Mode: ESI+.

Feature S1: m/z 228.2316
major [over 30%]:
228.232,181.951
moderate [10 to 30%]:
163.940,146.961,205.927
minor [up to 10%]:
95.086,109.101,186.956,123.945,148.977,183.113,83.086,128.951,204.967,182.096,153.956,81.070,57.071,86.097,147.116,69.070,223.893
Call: Ion formula probably C14H30NO+. This spectrum alone may not be enough to confirm it. The spectrum may be mixed. Retention time: 0.8 min. CE 30.

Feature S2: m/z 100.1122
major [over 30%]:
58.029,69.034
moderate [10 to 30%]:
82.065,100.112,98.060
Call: Ion formula probably C6H14N+. The spectrum may be mixed. Retention time: 0.8 min. CE 30.

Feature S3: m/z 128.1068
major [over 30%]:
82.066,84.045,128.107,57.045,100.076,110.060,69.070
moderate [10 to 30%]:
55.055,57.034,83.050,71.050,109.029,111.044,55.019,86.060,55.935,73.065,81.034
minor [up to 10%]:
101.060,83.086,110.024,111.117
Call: Likely formula C7H13NO ([M+H]+, ion C7H14NO+). The spectrum may be mixed. Retention time: 0.8 min. CE 30.
Assigned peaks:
  55.019 C3H3O+ (loss of C4H11N)
  55.055 C4H7+ (loss of C3H7NO)
  57.034 C3H5O+ (loss of C4H9N)
  69.070 C5H9+ (loss of C2H5NO)
  71.050 C4H7O+ (loss of C3H7N)
  73.065 C4H9O+ (loss of C3H5N)
  82.066 C5H8N+ (loss of C2H6O)
  83.050 C5H7O+ (loss of C2H7N)
  83.086 C6H11+ (loss of CH3NO)
  84.045 C4H6NO+ (loss of C3H8)
  86.060 C4H8NO+ (loss of C3H6)
  100.076 C5H10NO+ (loss of C2H4)
  128.107 C7H14NO+ (precursor)

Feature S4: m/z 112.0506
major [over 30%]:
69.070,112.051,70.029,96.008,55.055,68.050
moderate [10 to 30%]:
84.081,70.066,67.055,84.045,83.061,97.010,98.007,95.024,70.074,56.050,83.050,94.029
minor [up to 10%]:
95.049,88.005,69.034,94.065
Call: Ion formula C4H6N3O+; adduct and structure open. This scan alone may not settle the call. The spectrum may be mixed. Retention time: 0.8 min. CE 30.

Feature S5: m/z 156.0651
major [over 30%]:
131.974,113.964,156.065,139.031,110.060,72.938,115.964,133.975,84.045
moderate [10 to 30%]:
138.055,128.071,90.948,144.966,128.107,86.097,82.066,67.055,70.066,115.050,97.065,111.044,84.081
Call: Ion formula C7H10NO3+; adduct and structure open. This ion alone may not settle the call. The spectrum may be mixed. Retention time: 0.8 min. CE 30.

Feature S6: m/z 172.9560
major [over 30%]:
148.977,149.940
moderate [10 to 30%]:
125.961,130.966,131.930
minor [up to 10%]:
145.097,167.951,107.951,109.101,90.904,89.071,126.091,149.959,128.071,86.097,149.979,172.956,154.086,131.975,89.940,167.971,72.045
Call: No confident formula. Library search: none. The spectrum may be mixed. Retention time: 0.8 min. CE 30.

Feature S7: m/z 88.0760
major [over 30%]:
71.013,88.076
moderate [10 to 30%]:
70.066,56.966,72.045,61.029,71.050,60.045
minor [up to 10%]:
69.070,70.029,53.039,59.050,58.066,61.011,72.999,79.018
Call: Ion formula probably C4H10NO+. The spectrum may be mixed. Retention time: 0.8 min. CE 30.

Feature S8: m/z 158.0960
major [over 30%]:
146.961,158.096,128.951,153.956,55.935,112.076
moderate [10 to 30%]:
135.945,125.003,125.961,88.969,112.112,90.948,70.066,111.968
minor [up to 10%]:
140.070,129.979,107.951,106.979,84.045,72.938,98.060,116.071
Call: Low-mass fragments fit 70.066 C4H8N+. No confident formula. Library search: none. The spectrum may be mixed. Retention time: 0.8 min. CE 30.

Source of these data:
Species: Mus musculus
MS platform: Thermo Q Exactive Orbitrap
Material: kidney
Time: day 21 after surgery
Strain: C57BL/6
Method: positive mode
Treatment: unilateral ischemia-reperfusion (UIR)
Sample: surgery: UIR
Data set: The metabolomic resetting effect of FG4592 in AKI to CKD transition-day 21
